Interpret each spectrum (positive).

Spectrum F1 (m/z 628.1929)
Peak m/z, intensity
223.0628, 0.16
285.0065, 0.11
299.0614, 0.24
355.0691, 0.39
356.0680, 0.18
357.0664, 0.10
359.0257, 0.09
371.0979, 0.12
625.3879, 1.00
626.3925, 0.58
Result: Reads as siloxane background ion. Observed at 618 s.

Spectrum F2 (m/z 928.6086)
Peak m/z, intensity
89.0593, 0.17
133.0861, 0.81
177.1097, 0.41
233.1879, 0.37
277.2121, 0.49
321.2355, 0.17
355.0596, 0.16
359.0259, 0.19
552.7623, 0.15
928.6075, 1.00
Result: Fragments with one fitting formula: 89.0593 C4H9O2+. Commonly read as 89.0593 (polyethylene glycol unit), though other structures fit. Observed at 622 s.

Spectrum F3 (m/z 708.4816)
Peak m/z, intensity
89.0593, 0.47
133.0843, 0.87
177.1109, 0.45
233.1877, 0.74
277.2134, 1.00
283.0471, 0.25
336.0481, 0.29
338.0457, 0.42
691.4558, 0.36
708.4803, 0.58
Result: Losses from the precursor: NH3 to 691.4558. Fragments with one fitting formula: 89.0593 C4H9O2+. Commonly read as 89.0593 (polyethylene glycol unit), though other structures fit. Observed at 625 s.

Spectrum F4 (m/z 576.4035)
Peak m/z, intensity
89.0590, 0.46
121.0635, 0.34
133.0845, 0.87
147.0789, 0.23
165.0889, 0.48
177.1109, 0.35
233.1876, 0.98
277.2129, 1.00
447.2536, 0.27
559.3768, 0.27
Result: Losses from the precursor: NH3 to 559.3768. Fragments with one fitting formula: 89.0590 C4H9O2+. Commonly read as 89.0590 (polyethylene glycol unit), though other structures fit. Observed at 628 s.

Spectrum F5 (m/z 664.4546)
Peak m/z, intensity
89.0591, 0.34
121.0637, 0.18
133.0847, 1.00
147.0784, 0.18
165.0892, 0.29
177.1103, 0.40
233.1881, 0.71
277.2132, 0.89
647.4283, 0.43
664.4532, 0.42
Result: Losses from the precursor: NH3 to 647.4283. Fragments with one fitting formula: 89.0591 C4H9O2+. Commonly read as 89.0591 (polyethylene glycol unit), though other structures fit. Observed at 629 s.

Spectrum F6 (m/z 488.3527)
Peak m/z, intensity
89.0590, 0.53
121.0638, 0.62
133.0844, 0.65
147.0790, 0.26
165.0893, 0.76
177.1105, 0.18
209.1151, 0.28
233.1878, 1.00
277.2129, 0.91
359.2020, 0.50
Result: Fragments with one fitting formula: 89.0590 C4H9O2+. Commonly read as 89.0590 (polyethylene glycol unit), though other structures fit. Observed at 631 s.

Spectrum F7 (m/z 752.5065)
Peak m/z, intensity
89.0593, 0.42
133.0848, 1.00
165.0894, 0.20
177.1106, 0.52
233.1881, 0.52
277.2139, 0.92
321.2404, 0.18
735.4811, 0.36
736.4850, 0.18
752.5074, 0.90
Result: Losses from the precursor: NH3 to 735.4811. Fragments with one fitting formula: 89.0593 C4H9O2+. Commonly read as 89.0593 (polyethylene glycol unit), though other structures fit. Observed at 633 s.

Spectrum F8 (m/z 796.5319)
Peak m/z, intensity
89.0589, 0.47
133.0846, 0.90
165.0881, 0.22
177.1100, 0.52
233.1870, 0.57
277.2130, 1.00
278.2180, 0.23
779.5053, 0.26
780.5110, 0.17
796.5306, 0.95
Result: Losses from the precursor: NH3 to 779.5053. Fragments with one fitting formula: 89.0589 C4H9O2+. Commonly read as 89.0589 (polyethylene glycol unit), though other structures fit. Observed at 638 s.

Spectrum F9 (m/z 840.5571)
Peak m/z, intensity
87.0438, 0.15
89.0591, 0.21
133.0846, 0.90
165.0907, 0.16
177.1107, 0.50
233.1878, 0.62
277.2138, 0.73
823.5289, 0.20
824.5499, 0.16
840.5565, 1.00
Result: Losses from the precursor: NH3 to 823.5289. Fragments with one fitting formula: 89.0591 C4H9O2+, 87.0438 C4H7O2+. Commonly read as 89.0591 (polyethylene glycol unit), though other structures fit. Observed at 645 s.

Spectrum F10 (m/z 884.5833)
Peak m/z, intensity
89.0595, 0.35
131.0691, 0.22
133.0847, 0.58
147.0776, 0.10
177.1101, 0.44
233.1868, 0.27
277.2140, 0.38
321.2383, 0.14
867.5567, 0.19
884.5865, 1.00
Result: Losses from the precursor: NH3 to 867.5567. Fragments with one fitting formula: 89.0595 C4H9O2+. Commonly read as 89.0595 (polyethylene glycol unit), though other structures fit. Observed at 651 s.

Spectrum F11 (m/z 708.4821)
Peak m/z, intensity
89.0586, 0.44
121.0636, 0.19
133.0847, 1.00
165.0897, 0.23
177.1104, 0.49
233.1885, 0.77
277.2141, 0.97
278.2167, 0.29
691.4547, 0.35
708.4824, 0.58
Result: Losses from the precursor: NH3 to 691.4547. Fragments with one fitting formula: 89.0586 C4H9O2+. Commonly read as 89.0586 (polyethylene glycol unit), though other structures fit. Observed at 656 s.

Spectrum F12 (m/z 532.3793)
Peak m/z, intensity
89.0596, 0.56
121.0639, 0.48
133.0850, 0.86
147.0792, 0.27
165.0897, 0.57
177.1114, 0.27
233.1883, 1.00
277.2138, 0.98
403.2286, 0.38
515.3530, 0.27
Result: Losses from the precursor: NH3 to 515.3530. Fragments with one fitting formula: 89.0596 C4H9O2+. Commonly read as 89.0596 (polyethylene glycol unit), though other structures fit. Observed at 658 s.

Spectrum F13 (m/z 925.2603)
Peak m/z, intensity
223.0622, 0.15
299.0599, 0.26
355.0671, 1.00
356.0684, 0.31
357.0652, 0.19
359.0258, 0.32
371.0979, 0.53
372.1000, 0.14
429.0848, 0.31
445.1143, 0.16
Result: Reads as siloxane background ion. Observed at 659 s.

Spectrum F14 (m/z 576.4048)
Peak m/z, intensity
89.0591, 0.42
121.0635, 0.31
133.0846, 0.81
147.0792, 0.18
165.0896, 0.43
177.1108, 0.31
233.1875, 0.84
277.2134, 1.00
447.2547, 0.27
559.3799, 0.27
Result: Losses from the precursor: NH3 to 559.3799. Fragments with one fitting formula: 89.0591 C4H9O2+. Commonly read as 89.0591 (polyethylene glycol unit), though other structures fit. Ranked ion formulas (unconfirmed): C29H58N3O6S+ (97% of fragment height). Observed at 659 s.

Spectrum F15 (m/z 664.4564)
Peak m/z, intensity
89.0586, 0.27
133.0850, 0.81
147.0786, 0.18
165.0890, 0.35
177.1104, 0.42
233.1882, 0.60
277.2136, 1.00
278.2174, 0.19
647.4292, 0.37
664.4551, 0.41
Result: Losses from the precursor: NH3 to 647.4292. Fragments with one fitting formula: 89.0586 C4H9O2+. Commonly read as 89.0586 (polyethylene glycol unit), though other structures fit. Observed at 660 s.

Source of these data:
Acquired on: maXis
Run details: run type: blank; method: C18 RP-UHPLC, Bruker maXis Impact
Project: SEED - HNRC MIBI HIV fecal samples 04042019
